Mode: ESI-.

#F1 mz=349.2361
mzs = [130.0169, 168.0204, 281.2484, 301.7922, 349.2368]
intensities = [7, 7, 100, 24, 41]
ion = ["", "", "C18H33O2- (loss of CHNaO2)", "", "C19H34NaO4- (precursor)"]
Best ion formula, uncertain: C19H34NaO4-. Another ion of the same compound would help confirm this. It comes off at 3.0 min. CE 40.

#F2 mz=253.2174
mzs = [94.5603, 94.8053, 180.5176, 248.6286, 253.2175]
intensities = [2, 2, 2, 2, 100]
Best ion formula, uncertain: C16H29O2-. A better scan would help confirm this. It comes off at 3.0 min. CE 40.

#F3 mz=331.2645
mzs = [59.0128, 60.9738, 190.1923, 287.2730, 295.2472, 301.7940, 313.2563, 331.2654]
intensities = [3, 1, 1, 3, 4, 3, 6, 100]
Best ion formula, uncertain: C22H35O2-. It comes off at 3.0 min. CE 40.

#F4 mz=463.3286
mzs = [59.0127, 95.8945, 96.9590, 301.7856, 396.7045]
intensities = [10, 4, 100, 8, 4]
Best ion formula, uncertain: C24H47O8-. A better scan would help confirm this. Much of the strong signal is not assigned to this ion. It comes off at 3.0 min. CE 40.

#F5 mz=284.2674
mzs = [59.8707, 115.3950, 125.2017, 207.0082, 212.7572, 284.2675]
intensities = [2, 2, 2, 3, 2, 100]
Best ion formula, uncertain: C18H35O2-. The selected precursor is its M+1 isotope peak. It comes off at 3.1 min. CE 40.

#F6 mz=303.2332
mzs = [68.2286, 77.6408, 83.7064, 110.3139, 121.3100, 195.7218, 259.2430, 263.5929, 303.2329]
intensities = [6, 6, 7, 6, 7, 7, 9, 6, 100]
The ion is C20H31O2-. A better scan would help confirm this. It comes off at 3.1 min. CE 40.

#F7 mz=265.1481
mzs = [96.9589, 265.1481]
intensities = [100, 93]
Best ion formula, uncertain: C12H25O4S-. It comes off at 3.1 min. CE 40.

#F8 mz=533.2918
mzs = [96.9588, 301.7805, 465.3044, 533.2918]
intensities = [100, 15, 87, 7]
The ion is C28H46NaO6S-. Another ion of the same compound would help confirm this. It comes off at 3.1 min. CE 40.

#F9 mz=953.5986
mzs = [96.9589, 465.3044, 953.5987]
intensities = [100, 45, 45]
Best ion formula, uncertain: C54H90NaO8S2-. Another ion of the same compound would help confirm this. It comes off at 3.1 min. CE 40.

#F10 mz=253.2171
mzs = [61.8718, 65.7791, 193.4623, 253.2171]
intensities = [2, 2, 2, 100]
Best ion formula, uncertain: C16H29O2-. A better scan would help confirm this. It comes off at 3.1 min. CE 40.

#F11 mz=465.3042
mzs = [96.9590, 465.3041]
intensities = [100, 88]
ion = ["HO4S-", "C27H45O4S- (precursor)"]
Likely cholesterol sulfate, CC(C)CCCC(C)C1CCC2C3CC=C4CC(OS(=O)(=O)O)CCC4(C)C3CCC12C or a close isomer (C27H46O4S, [M-H]-). Class: Steroids and steroid derivatives. It comes off at 3.1 min. CE 40.
Possible structures for C27H46O4S [M-H]- (probability): cholesterol sulfate, CC(C)CCCC(C)C1CCC2C3CC=C4CC(OS(=O)(=O)O)CCC4(C)C3CCC12C (42%); CC(CCC(C)(C)C)C1CCC2C3CC=C4CC(OS(=O)(=O)O)CCC4(C)C3CCC12C (3%); something else (55%)

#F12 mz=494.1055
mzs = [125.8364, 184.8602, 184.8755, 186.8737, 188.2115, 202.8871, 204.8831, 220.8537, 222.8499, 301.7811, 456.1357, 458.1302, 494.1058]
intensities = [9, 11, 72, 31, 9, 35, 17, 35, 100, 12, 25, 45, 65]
Reads as inorganic or metal-containing ion. It comes off at 3.1 min. CE 40.

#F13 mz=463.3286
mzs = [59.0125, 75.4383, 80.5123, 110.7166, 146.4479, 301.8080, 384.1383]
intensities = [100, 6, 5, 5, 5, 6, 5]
Best ion formula, uncertain: C24H47O8-. It comes off at 3.1 min. CE 40.

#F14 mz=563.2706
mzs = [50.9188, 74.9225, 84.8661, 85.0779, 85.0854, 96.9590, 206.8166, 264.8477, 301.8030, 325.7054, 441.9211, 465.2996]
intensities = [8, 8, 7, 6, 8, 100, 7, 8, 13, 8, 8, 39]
ion = ["", "", "", "", "", "HO4S-", "", "", "", "", "", ""]
Best ion formula, uncertain: C27H47O8S2-. A better scan would help confirm this. It comes off at 3.1 min. CE 40.
Possible structures for C27H48O8S2 [M-H]- (probability): CC(C)CCCC(COS(=O)(=O)O)C1CCC2C3CCC4CC(OS(=O)(=O)O)CCC4(C)C3CCC12C (24%); CC(C)CCCC(C)C1CCC2C3CC(OS(=O)(=O)O)C4CC(OS(=O)(=O)O)CCC4(C)C3CCC12C (11%); something else (65%)

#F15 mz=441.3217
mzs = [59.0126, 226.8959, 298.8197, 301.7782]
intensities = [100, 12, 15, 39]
Best ion formula, uncertain: C25H45O6-. A better scan would help confirm this. It comes off at 3.1 min. CE 40.

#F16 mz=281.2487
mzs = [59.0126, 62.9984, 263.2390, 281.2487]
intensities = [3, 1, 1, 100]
The ion is C18H33O2-. May be an in-source fragment. It comes off at 3.1 min. CE 40.

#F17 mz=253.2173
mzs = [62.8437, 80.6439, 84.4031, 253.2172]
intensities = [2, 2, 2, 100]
Best ion formula, uncertain: C16H29O2-. A better scan would help confirm this. It comes off at 3.2 min. CE 40.

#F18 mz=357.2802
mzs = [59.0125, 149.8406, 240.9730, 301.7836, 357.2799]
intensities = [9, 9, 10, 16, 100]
The ion is C24H37O2-. A better scan would help confirm this. It comes off at 3.2 min. CE 40.

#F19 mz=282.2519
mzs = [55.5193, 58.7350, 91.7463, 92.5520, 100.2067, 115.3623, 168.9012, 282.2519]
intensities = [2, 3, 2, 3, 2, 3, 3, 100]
Best ion formula, uncertain: C18H33O2-. The selected precursor is its M+1 isotope peak. It comes off at 3.2 min. CE 40.

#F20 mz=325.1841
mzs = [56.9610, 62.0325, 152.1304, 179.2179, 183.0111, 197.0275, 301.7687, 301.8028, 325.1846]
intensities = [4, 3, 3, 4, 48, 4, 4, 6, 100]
ion = ["", "", "", "", "C8H7O3S-", "C9H9O3S-", "", "", "C18H29O3S- (precursor)"]
Tentatively 4-dodecan-3-ylbenzenesulfonic acid, CCCCCCCCCC(CC)c1ccc(S(=O)(=O)O)cc1 or a related isomer (C18H30O3S, [M-H]-). Class: Benzene and substituted derivatives. A better scan would help confirm this. It comes off at 3.2 min. CE 40.
Possible structures for C18H30O3S [M-H]- (probability): 4-dodecan-3-ylbenzenesulfonic acid, CCCCCCCCCC(CC)c1ccc(S(=O)(=O)O)cc1 (22%); Dodecylbenzenesulfonic acid, CCCCCCCCCCCCc1ccc(S(=O)(=O)O)cc1 (7%); 4-dodecan-4-ylbenzenesulfonic acid, CCCCCCCCC(CCC)c1ccc(S(=O)(=O)O)cc1 (5%); 4-dodecan-6-ylbenzenesulfonic acid, CCCCCCC(CCCCC)c1ccc(S(=O)(=O)O)cc1 (5%); 4-dodecan-5-ylbenzenesulfonic acid, CCCCCCCC(CCCC)c1ccc(S(=O)(=O)O)cc1 (5%); something else (56%)

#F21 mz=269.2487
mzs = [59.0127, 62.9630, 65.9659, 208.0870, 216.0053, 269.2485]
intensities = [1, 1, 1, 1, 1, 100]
Best ion formula, uncertain: C17H33O2-. A better scan would help confirm this. It comes off at 3.2 min. CE 40.

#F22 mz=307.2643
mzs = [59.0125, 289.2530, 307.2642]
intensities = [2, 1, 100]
Best ion formula, uncertain: C20H35O2-. A better scan would help confirm this. It comes off at 3.2 min. CE 40.

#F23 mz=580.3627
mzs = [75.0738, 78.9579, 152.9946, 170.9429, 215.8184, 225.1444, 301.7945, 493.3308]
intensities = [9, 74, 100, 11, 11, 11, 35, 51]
Tentatively the lipid LPS 22:0 (C28H56NO9P, [M-H]-). It comes off at 3.2 min. CE 40.

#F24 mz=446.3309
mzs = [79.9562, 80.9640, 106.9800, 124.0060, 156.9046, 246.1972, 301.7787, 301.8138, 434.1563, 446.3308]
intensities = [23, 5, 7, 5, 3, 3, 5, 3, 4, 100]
Best ion formula, uncertain: C24H48NO4S-. A better scan would help confirm this. It comes off at 3.2 min. CE 40.

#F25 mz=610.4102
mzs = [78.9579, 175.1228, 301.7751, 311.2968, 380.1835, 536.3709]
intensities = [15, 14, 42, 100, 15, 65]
The ion is C30H61NO9P-. A better scan would help confirm this. It comes off at 3.2 min. CE 40.

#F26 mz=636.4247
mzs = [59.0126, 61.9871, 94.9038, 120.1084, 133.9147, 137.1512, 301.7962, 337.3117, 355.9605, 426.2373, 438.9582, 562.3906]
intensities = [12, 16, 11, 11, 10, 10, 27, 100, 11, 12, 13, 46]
The ion is C32H63NO9P-. A better scan would help confirm this. It comes off at 3.3 min. CE 40.

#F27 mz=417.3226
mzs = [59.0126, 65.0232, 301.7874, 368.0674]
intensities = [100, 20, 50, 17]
Best ion formula, uncertain: C23H45O6-. A better scan would help confirm this. It comes off at 3.3 min. CE 40.

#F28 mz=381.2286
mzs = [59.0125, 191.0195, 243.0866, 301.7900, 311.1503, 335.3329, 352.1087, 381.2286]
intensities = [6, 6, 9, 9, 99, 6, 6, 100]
ion = ["", "", "C11H15O6-", "", "C16H23O6- (loss of C5H10)", "", "", "C21H33O6- (precursor)"]
Best ion formula, uncertain: C21H33O6-. A better scan would help confirm this. It comes off at 3.3 min. CE 40.

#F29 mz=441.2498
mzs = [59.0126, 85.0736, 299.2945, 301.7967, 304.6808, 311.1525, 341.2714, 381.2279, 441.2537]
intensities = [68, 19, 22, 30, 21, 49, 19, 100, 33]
Best ion formula, uncertain: C23H37O8-. Another ion of the same compound would help confirm this. It comes off at 3.3 min. CE 40.

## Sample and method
Organism: Homo sapiens
Mass spectrometer: Thermo Q Exactive HF hybrid Orbitrap
Preparation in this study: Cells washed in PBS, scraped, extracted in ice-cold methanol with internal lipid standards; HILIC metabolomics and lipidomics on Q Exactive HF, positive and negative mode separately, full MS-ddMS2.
Run details: strain: A549; time: 4 days; treatment: mock infection (DMEM only); material: A549 cells
Dataset: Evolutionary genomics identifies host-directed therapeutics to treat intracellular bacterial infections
